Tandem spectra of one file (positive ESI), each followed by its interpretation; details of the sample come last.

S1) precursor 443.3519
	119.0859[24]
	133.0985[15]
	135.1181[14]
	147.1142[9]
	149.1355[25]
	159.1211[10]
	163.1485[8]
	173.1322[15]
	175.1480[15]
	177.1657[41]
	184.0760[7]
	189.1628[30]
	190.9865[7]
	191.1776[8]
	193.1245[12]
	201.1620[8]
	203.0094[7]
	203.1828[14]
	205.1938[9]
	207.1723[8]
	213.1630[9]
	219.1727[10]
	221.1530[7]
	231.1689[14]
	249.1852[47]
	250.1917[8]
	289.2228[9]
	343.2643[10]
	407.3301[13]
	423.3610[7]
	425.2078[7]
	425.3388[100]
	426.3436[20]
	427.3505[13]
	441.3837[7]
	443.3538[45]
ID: The ion is C29H47O3+. Retention 7.5 min.

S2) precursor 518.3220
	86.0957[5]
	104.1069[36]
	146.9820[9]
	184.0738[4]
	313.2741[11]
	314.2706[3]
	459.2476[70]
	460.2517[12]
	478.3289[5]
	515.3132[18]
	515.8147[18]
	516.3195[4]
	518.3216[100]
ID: Likely the lipid LPC 16:0 (C24H50NO7P, [M+Na]+). Retention 7.5 min.
Assigned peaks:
  86.0957 C5H12N+
  104.1069 C5H14NO+
  146.9820 C2H5NaO4P+
  313.2741 C19H37O3+
  459.2476 C21H41NaO7P+ (C3H9N lost)
  478.3289 C24H49NO6P+ (HNaO lost)
  518.3216 C24H50NNaO7P+ precursor

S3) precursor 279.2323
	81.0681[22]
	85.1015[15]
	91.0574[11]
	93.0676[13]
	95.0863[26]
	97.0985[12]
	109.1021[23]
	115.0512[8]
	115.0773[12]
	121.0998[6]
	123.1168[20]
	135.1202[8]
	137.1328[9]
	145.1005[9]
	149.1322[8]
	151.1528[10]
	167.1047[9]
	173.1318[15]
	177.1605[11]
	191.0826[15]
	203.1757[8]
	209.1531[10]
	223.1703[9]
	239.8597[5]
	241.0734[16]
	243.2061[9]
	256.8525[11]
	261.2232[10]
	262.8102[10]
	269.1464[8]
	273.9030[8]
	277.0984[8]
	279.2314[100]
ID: The ion is C18H31O2+. Retention 7.6 min.

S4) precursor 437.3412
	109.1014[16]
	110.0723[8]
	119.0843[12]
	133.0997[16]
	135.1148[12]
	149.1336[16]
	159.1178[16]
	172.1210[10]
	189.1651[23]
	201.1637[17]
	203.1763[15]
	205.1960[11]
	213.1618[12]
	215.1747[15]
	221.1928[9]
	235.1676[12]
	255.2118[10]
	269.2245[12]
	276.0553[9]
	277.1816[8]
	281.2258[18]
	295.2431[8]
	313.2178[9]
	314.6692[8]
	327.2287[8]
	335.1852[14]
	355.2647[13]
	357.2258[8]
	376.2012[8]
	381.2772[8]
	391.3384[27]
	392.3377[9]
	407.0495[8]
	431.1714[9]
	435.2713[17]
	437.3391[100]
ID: Tentative composition C30H45O2+. Retention 7.6 min.

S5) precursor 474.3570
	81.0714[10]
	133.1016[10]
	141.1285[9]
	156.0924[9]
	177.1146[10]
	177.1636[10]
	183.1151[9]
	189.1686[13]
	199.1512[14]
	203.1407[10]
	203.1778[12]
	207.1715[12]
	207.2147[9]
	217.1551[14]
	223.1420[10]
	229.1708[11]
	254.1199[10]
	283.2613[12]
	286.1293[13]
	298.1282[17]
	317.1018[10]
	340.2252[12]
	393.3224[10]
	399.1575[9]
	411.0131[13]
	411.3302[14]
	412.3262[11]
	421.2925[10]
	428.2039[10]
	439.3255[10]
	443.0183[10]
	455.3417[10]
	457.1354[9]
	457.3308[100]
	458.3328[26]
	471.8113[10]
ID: The ion is C29H48NO4+. Much of the strong signal is not assigned to this ion. Retention 7.6 min.

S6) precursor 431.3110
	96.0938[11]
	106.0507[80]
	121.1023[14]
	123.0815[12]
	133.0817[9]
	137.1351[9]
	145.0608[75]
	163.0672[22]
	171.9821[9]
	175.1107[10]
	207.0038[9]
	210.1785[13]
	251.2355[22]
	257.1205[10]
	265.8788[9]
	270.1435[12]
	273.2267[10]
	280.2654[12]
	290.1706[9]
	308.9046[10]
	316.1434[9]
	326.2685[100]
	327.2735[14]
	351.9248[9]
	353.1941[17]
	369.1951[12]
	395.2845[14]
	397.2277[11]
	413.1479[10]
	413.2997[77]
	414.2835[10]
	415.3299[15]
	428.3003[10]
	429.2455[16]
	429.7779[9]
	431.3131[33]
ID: Tentative composition C22H43N2O6+. Retention 7.6 min.

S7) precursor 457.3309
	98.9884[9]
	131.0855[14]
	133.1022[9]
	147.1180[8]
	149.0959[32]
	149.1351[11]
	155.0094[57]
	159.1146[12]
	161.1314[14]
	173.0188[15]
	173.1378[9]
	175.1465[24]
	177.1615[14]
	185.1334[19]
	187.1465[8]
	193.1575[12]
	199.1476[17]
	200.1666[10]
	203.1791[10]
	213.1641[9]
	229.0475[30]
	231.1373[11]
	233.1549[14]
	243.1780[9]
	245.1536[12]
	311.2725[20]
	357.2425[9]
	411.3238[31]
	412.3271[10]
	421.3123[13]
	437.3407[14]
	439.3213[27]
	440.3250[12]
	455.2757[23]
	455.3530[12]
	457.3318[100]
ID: The ion is C29H45O4+. Retention 7.6 min.

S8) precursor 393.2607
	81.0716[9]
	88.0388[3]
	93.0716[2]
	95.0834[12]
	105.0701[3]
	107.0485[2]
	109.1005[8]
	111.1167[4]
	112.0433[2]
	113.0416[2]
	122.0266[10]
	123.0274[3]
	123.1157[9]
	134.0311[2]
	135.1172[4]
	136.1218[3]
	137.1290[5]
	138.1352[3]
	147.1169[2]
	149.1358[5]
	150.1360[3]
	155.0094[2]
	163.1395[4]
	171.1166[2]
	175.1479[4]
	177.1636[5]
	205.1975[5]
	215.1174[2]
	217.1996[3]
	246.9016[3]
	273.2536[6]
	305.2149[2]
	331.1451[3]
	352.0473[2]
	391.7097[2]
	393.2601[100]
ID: Tentative composition C21H38NaO5+. This ion alone may not settle the call. Retention 7.6 min.

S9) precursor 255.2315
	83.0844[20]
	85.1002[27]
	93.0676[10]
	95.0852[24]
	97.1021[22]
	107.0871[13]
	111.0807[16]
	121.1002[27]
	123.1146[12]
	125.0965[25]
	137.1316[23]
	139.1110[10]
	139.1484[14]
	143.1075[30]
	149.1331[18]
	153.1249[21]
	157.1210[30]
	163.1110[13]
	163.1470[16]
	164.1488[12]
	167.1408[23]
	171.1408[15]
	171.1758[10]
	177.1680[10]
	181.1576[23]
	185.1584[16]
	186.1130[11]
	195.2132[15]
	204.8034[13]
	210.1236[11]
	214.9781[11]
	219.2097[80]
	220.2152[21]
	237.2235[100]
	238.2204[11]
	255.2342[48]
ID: The ion is C16H31O2+. Retention 7.6 min.

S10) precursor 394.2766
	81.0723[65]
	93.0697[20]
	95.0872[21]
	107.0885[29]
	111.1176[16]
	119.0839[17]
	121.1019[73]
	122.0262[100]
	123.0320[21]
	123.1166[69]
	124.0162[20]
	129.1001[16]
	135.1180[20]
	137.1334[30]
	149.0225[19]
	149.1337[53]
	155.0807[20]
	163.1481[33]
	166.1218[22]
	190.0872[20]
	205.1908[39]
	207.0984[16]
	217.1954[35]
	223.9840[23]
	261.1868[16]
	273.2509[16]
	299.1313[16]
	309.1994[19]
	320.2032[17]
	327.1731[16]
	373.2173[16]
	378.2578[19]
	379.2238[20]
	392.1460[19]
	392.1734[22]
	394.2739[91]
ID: C23H40NO2S+; most likely C23H39NO2S as [M+H]+. No structure assigned. Retention 7.6 min.

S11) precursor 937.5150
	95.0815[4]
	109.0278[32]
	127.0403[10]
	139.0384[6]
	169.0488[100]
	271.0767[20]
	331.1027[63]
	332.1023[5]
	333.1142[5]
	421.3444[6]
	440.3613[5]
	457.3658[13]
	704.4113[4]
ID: C49H77O17+; most likely C49H76O17 as [M+H]+. No structure assigned. Class: Prenol lipids. Retention 7.6 min.
Assigned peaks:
  109.0278 C6H5O2+
  139.0384 C7H7O3+
  169.0488 C8H9O4+
  331.1027 C14H19O9+
  421.3444 C30H45O+
  457.3658 C30H49O3+

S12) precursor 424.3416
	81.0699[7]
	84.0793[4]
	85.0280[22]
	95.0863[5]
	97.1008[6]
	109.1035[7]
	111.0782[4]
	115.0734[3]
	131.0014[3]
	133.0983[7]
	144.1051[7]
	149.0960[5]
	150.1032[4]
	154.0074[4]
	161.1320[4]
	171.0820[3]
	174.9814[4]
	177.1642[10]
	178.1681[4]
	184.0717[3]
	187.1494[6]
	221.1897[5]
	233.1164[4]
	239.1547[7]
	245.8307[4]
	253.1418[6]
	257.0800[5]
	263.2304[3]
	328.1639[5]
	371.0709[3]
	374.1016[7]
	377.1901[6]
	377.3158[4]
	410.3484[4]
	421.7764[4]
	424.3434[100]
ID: Tentative composition C25H46NO4+. Retention 7.7 min.

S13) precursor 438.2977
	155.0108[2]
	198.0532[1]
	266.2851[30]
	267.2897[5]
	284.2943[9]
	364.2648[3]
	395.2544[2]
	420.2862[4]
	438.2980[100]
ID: The ion is C21H45NO6P+. Retention 7.7 min.

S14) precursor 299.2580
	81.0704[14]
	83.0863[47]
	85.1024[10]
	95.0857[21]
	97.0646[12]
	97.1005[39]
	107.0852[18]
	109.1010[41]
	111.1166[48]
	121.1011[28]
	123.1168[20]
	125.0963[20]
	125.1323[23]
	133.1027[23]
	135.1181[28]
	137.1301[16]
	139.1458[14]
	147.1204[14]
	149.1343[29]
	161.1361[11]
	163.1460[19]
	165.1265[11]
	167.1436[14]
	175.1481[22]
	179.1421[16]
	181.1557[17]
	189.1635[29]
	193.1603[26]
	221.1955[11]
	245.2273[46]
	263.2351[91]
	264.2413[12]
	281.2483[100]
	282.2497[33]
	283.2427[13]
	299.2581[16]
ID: The ion is C18H35O3+. A better scan would help confirm this. Retention 7.7 min.

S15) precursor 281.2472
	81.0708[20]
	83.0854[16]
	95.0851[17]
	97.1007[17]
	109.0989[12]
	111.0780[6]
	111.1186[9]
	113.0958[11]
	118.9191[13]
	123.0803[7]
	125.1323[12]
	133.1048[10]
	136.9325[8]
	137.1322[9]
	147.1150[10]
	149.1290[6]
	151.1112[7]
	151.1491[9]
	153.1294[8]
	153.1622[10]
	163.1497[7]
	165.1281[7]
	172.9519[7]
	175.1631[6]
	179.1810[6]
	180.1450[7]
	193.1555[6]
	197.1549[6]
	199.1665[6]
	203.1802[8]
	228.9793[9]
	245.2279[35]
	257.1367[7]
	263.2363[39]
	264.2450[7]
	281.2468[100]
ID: The ion is C18H33O2+. Retention 7.7 min.

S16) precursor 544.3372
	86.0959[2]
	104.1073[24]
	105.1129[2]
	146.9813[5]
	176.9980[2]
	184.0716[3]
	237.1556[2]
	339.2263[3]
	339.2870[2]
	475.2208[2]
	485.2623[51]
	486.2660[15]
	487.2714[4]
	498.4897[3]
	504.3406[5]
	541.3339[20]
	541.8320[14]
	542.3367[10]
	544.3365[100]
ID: C26H52NNaO7P+; most likely C26H52NO7P as [M+Na]+. No structure assigned. Class: Glycerophospholipids. Retention 7.8 min.
Assigned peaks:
  86.0959 C5H12N+
  104.1073 C5H14NO+
  146.9813 C2H5NaO4P+
  339.2870 C19H40NaO3+
  485.2623 C23H43NaO7P+ (C3H9N lost)
  544.3365 C26H52NNaO7P+ precursor

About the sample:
Organism: Mus musculus
Acquired on: maXis
Data set: CalTech murine model autism study
Keywords: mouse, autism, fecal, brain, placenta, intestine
